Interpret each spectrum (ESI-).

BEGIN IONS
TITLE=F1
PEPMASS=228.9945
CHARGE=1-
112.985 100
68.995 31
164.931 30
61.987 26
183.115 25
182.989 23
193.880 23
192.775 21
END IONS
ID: Ion formula C4H3F6O4-; adduct and structure open. It comes off at 925 s. Energy setting: 30.

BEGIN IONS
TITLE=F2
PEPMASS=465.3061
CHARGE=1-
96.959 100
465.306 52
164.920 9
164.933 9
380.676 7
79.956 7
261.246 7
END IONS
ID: Ion formula C27H45O4S-; adduct and structure open. This scan alone may not settle the call. It comes off at 925 s. Energy setting: 30.

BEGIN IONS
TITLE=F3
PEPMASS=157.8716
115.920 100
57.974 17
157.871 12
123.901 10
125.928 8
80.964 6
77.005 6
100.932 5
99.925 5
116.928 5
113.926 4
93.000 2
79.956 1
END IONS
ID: Reads as inorganic or metal-containing ion. The spectrum may be mixed. It comes off at 925 s. Energy setting: 30.

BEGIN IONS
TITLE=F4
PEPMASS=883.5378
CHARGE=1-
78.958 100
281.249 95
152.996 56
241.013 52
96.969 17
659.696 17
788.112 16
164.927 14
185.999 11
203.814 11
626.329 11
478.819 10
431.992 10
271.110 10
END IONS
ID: Ion formula probably C47H80O13P-. This scan alone may not settle the call. It comes off at 926 s. Energy setting: 30.

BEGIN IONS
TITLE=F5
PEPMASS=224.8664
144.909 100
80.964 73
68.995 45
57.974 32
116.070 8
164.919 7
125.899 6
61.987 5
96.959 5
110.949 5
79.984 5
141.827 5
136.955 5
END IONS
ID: Reads as inorganic or metal-containing ion. It comes off at 926 s. Energy setting: 30.

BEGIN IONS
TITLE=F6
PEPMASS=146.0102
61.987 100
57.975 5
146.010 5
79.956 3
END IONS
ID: Reads as inorganic or metal-containing ion. This scan alone may not settle the call. It comes off at 927 s. Energy setting: 30.

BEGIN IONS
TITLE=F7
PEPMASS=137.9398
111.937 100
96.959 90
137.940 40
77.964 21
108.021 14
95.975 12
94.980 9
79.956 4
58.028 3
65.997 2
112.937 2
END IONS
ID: Reads as inorganic or metal-containing ion. The spectrum may be mixed. It comes off at 927 s. Energy setting: 30.

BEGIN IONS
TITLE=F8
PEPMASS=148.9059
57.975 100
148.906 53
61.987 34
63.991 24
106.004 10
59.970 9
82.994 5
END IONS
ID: Reads as inorganic or metal-containing ion. It comes off at 927 s. Energy setting: 30.

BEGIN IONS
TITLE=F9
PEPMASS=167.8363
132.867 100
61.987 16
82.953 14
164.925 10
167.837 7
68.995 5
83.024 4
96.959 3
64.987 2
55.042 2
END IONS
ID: Reads as inorganic or metal-containing ion. The spectrum may be mixed. It comes off at 927 s. Energy setting: 30.

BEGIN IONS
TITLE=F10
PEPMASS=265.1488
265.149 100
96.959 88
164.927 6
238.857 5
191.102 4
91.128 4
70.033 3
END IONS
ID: Ion formula probably C12H25O4S-. This scan alone may not settle the call. It comes off at 928 s. Energy setting: 30.

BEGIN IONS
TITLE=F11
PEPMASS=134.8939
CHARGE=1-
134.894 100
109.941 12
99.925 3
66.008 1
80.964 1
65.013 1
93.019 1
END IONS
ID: Reads as inorganic or metal-containing ion. It comes off at 928 s. Energy setting: 30.

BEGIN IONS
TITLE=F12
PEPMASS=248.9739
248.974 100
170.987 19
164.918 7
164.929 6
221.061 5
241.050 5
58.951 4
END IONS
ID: Reads as inorganic or metal-containing ion. It comes off at 928 s. Energy setting: 30.

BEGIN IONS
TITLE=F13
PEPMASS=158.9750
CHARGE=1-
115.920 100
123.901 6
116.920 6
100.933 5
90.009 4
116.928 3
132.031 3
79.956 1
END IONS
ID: Reads as inorganic or metal-containing ion. The spectrum may be mixed. It comes off at 928 s. Energy setting: 30.

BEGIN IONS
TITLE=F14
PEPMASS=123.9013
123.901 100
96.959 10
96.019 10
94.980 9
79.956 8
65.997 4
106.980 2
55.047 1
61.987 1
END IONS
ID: Reads as inorganic or metal-containing ion. This scan alone may not settle the call. It comes off at 929 s. Energy setting: 30.

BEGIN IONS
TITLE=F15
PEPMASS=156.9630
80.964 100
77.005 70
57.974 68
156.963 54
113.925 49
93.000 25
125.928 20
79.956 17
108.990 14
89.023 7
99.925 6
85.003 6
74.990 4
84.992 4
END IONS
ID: Reads as inorganic or metal-containing ion. It comes off at 929 s. Energy setting: 30.

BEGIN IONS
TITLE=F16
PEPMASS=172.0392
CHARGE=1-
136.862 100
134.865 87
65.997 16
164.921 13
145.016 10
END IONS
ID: Reads as inorganic or metal-containing ion. It comes off at 929 s. Energy setting: 30.

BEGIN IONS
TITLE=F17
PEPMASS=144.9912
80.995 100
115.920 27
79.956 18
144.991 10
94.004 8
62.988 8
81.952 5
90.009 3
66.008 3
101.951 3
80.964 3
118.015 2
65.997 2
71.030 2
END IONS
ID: Reads as inorganic or metal-containing ion. This scan alone may not settle the call. It comes off at 929 s. Energy setting: 30.

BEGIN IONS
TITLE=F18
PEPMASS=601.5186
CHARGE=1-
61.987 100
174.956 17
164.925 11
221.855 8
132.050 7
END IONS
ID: Reads as inorganic or metal-containing ion. It comes off at 930 s. Energy setting: 30.

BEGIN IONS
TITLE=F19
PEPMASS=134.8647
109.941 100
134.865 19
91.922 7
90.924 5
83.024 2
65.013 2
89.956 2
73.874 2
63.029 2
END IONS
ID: Reads as inorganic or metal-containing ion. The spectrum may be mixed. It comes off at 930 s. Energy setting: 30.

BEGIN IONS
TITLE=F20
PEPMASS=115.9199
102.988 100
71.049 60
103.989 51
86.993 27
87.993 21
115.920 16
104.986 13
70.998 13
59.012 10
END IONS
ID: Reads as inorganic or metal-containing ion. This scan alone may not settle the call. The spectrum may be mixed. It comes off at 931 s. Energy setting: 30.

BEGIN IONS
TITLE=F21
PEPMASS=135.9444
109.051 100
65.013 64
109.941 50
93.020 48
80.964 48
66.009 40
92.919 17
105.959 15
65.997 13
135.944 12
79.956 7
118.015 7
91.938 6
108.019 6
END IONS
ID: Reads as inorganic or metal-containing ion. This scan alone may not settle the call. The spectrum may be mixed. It comes off at 931 s. Energy setting: 30.

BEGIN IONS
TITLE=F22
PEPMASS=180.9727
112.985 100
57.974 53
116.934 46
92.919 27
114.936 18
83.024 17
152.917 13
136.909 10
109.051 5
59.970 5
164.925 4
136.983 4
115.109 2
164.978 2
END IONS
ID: Reads as inorganic or metal-containing ion. It comes off at 931 s. Energy setting: 30.

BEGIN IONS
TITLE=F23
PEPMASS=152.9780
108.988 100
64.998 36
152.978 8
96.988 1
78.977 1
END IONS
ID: Reads as inorganic or metal-containing ion. It comes off at 934 s. Energy setting: 30.

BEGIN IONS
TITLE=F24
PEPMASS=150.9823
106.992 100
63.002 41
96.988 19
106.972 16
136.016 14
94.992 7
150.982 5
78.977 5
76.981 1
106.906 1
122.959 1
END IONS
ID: Ion formula probably C2H3N2O4S-. It comes off at 935 s. Energy setting: 30.

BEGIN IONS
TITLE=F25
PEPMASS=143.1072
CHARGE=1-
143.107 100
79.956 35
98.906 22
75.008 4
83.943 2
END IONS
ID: Reads as inorganic or metal-containing ion. This scan alone may not settle the call. It comes off at 936 s. Energy setting: 30.

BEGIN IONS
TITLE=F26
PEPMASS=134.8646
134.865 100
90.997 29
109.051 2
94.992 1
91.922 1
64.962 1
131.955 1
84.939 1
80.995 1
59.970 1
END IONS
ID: Reads as inorganic or metal-containing ion. This scan alone may not settle the call. It comes off at 937 s. Energy setting: 30.

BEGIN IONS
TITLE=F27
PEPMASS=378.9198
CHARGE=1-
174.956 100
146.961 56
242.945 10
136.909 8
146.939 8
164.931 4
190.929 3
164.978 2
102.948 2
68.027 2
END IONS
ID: Reads as inorganic or metal-containing ion. This scan alone may not settle the call. It comes off at 938 s. Energy setting: 30.

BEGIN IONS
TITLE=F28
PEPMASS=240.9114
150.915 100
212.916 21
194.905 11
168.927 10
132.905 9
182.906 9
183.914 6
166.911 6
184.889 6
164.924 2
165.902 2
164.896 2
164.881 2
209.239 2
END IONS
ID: Reads as inorganic or metal-containing ion. It comes off at 939 s. Energy setting: 30.

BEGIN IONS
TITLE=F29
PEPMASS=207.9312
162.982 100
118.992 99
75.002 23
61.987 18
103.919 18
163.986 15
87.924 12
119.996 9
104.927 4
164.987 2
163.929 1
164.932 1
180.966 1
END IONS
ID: Reads as inorganic or metal-containing ion. It comes off at 939 s. Energy setting: 30.

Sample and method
Organism: Homo sapiens
Acquired on: Thermo Q Exactive Orbitrap
Run details: time: 24 h; method: negative mode, reversed phase; strain: 5637 bladder cancer cell line; material: cultured cells; chromatography: Reversed phase; Acquity UPLC HSS T3 (150 x 2.1mm,1.8um); treatment: Hypoxia plus glucose restriction
Study: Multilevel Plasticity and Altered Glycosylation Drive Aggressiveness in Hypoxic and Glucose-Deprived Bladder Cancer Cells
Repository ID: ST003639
